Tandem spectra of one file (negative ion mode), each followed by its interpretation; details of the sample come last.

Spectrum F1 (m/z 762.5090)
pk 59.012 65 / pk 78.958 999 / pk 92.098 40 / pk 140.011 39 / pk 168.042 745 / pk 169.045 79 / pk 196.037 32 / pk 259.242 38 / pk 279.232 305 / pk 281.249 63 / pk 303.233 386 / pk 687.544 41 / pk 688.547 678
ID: Tentative composition C43H73NO8P-. Much of the strong signal is not assigned to this ion. The spectrum may be mixed. tR 198 s. Energy setting: 32.5.

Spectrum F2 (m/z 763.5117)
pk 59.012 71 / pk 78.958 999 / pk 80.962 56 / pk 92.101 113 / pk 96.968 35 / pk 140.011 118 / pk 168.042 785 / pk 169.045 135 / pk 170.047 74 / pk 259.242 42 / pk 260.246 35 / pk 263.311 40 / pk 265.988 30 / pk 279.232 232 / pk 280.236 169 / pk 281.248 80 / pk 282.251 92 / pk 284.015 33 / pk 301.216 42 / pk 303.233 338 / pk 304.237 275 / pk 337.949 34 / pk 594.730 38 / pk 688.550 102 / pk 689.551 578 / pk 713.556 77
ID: Tentative composition C43H73NO8P-. The selected precursor is its M+1 isotope peak. The spectrum may be mixed. tR 198 s. Energy setting: 32.5.

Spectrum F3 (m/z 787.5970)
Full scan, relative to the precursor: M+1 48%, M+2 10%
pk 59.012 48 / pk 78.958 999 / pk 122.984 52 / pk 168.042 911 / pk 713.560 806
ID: Tentative composition C43H84N2O8P-. The call may need more than this one scan. tR 198 s. Energy setting: 32.5.

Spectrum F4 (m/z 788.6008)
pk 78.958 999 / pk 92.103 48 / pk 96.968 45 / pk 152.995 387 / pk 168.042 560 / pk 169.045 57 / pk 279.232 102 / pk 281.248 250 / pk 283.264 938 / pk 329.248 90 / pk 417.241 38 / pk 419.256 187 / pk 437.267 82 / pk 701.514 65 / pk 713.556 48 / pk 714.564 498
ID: Ion formula C43H84N2O8P-; adduct and structure open. Class: Sphingolipids. The selected precursor is its M+1 isotope peak. The spectrum may be mixed. tR 198 s. Energy setting: 32.5.

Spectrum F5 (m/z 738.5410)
pk 78.958 129 / pk 140.010 44 / pk 168.042 63 C4H11NO4P- / pk 196.037 38 / pk 277.217 245 C18H29O2- / pk 279.233 999 C18H31O2- / pk 279.263 43 / pk 281.249 290 C18H33O2- / pk 688.549 65
ID: Tentative composition C42H77NO7P-. The spectrum may be mixed. tR 198 s. Energy setting: 32.5.

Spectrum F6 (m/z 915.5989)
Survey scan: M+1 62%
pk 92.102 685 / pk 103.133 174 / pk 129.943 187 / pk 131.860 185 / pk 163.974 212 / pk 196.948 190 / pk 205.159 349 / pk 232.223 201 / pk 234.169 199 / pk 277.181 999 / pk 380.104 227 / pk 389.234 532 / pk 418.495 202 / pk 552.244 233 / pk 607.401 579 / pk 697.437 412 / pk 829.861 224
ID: Ion formula C56H83O10-; adduct and structure open. A better scan would help confirm this. tR 200 s. Energy setting: 32.5.

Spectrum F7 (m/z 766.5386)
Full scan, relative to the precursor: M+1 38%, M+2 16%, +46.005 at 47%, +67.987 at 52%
pk 61.987 80 / pk 78.957 91 / pk 92.101 380 / pk 134.017 84 / pk 185.788 90 / pk 255.233 771 C16H31O2- / pk 259.243 119 / pk 303.233 999 C20H31O2-
ID: Tentatively CCC=CCC=CCC=CCC=CCCCCCCC(=O)OCC(COP(=O)(O)OCCN(C)C)OC(=O)CCCCCCCCCCCCCCC or a related isomer (C43H78NO8P, [M-H]-). Class: Glycerophospholipids. tR 200 s. Energy setting: 32.5.
Structure candidates for C43H78NO8P [M-H]-, most likely first: CCCCCC=CCC=CCC=CCC=CCCCC(=O)OC(COC(=O)CCCCCCCCCCCCCCC)COP(=O)(O)OCCN(C)C 0.17 | CCC=CCC=CCC=CCC=CCCCCCCC(=O)OCC(COP(=O)(O)OCCN(C)C)OC(=O)CCCCCCCCCCCCCCC 0.06 | not listed 0.77

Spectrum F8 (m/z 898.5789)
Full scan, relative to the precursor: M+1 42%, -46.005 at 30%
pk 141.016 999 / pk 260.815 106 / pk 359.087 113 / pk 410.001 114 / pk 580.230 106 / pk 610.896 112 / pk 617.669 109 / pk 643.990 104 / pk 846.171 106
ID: Tentative composition C48H85NO12P-. Another ion of the same compound would help confirm this. Much of the strong signal is not assigned to this ion. tR 200 s. Energy setting: 32.5.

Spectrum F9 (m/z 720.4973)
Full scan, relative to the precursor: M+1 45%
pk 59.012 71 / pk 78.958 176 / pk 83.049 31 / pk 89.868 36 / pk 92.103 72 / pk 98.963 33 / pk 140.010 93 / pk 192.047 32 / pk 196.038 126 C5H11NO5P- / pk 203.180 49 C15H23- / pk 239.238 40 C16H31O- / pk 257.227 257 C19H29- / pk 301.217 999 / pk 303.232 154 C20H31O2- / pk 418.274 66 / pk 436.284 218 / pk 590.485 47
ID: A weak lead: PE O-36:6, C41H72NO7P, [M-H]-. tR 201 s. Energy setting: 32.5.

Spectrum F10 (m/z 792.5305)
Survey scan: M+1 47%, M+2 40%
pk 91.893 59 / pk 92.098 146 / pk 92.104 195 / pk 98.130 58 / pk 168.042 71 / pk 211.927 57 / pk 255.232 484 C16H31O2- / pk 279.233 999 C18H31O2- / pk 329.250 71
ID: A weak lead: PC 34:2, C42H80NO8P, [M+Cl]-. tR 201 s. Energy setting: 32.5.

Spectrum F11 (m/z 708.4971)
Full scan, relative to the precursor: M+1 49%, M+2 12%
pk 59.012 126 / pk 92.099 447 / pk 161.890 129 / pk 196.038 183 C5H11NO5P- / pk 303.233 999 C20H31O2-
ID: Tentative composition C40H71NO7P-. tR 201 s. Energy setting: 32.5.

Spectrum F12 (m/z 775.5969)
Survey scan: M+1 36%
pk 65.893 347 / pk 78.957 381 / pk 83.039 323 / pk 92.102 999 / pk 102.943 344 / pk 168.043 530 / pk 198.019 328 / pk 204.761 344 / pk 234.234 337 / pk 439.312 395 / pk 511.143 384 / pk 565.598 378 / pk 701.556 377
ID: Tentative composition C42H84N2O8P-. Much of the strong signal is not assigned to this ion. tR 202 s. Energy setting: 32.5.

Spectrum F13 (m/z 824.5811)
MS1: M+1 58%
pk 59.012 158 / pk 78.958 92 / pk 92.102 86 / pk 168.042 49 C4H11NO4P- / pk 224.069 37 / pk 259.242 65 C19H31- / pk 303.233 999 C20H31O2- / pk 446.305 49 C30H40NO2- / pk 464.312 117 C23H47NO6P- / pk 750.537 55
ID: A weak lead: PC O-36:5, C44H80NO7P, [M+CH3COO]-. tR 202 s. Energy setting: 32.5.

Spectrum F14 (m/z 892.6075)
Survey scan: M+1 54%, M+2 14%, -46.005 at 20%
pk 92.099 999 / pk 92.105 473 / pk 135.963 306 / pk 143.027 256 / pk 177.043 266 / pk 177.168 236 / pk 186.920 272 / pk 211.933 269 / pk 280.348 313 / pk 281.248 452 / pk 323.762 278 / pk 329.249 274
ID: Tentative composition C50H87NO10P-. A better scan would help confirm this. Much of the strong signal is not assigned to this ion. tR 202 s. Energy setting: 32.5.

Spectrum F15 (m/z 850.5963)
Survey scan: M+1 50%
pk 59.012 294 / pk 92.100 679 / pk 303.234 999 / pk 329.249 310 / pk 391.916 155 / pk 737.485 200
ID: Tentative composition C46H86NNaO9P-. Another ion of the same compound would help confirm this. tR 203 s. Energy setting: 32.5.

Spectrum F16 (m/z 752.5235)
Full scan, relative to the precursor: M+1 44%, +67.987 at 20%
pk 92.100 329 / pk 259.245 117 / pk 269.248 442 C17H33O2- / pk 303.233 999 C20H31O2- / pk 318.781 113 / pk 321.652 124 / pk 327.276 105 / pk 471.018 112 / pk 557.961 103
ID: Ion C42H75NO8P-, likely [M-H]- of C42H76NO8P; structure open. Class: Glycerophospholipids. A better scan would help confirm this. tR 204 s. Energy setting: 32.5.

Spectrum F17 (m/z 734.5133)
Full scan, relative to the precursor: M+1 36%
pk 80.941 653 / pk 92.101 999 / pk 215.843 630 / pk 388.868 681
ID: Ion formula C42H73NO7P-; adduct and structure open. Another ion of the same compound would help confirm this. Much of the strong signal is not assigned to this ion. tR 204 s. Energy setting: 32.5.

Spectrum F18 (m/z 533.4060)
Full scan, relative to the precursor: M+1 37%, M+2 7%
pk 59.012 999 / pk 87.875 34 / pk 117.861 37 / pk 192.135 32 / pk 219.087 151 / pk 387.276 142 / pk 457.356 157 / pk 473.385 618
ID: Tentative formulas, best first: C30H53N4O4- (75% of fragment height). tR 204 s. Energy setting: 32.5.

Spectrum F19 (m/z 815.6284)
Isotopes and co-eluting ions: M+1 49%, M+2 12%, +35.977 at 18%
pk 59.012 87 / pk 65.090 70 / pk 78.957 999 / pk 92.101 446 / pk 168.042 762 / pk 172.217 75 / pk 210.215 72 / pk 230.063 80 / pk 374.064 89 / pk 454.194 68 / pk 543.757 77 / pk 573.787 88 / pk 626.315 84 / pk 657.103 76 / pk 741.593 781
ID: Ion formula C45H88N2O8P-; adduct and structure open. A better scan would help confirm this. tR 205 s. Energy setting: 32.5.

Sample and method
Sample origin: Homo sapiens
MS platform: Thermo Q Exactive Orbitrap
Study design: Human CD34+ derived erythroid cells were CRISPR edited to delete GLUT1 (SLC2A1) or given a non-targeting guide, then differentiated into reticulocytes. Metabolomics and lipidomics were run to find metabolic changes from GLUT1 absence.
Method: lipidomics, negative mode
Extract: MeOH:MeCN:H2O (5:3:2)
Material: cultured CD34+-derived reticulocytes
Project: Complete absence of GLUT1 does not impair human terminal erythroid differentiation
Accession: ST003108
